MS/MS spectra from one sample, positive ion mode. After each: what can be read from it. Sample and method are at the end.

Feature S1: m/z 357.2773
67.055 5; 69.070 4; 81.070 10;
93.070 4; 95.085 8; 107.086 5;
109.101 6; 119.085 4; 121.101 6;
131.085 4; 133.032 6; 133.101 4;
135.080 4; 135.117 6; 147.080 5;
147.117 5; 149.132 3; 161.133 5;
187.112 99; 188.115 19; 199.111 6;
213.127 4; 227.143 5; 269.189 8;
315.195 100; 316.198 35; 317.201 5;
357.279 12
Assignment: Best ion formula, uncertain: C24H37O2+. Much of the strong signal is not assigned to this ion. tR 306 s.

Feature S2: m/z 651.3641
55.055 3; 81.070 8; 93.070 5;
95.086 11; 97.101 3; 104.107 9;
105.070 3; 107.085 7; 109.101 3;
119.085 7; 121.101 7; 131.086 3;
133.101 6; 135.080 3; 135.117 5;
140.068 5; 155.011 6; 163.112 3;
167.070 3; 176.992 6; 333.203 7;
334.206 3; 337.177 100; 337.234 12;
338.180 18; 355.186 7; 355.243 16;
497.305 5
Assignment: Best ion formula, uncertain: C40H52NaO6+. tR 308 s.

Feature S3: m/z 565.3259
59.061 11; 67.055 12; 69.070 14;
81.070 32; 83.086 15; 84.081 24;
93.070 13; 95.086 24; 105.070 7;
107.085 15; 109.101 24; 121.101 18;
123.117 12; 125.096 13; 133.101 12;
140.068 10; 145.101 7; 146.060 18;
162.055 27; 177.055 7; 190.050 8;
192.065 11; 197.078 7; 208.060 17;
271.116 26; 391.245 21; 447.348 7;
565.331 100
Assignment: Fragments with one fitting formula: 109.101 C8H13+, 107.085 C8H11+, 95.086 C7H11+, 93.070 C7H9+, 84.081 C5H10N+, 83.086 C6H11+, 81.070 C6H9+, 69.070 C5H9+. Commonly read as 84.081 (lysine or pipecolate immonium), though other structures fit. No formula scored well. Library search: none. tR 309 s.

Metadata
Source: Mus musculus
MS platform: Q Exactive
Preparation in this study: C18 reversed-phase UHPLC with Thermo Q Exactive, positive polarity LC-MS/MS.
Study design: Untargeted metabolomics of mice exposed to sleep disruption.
Treatment: sleep disruption (group not specified)
Method: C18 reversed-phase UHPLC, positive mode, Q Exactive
Strain: C57BL/6N
Study: ONR MouseStudy
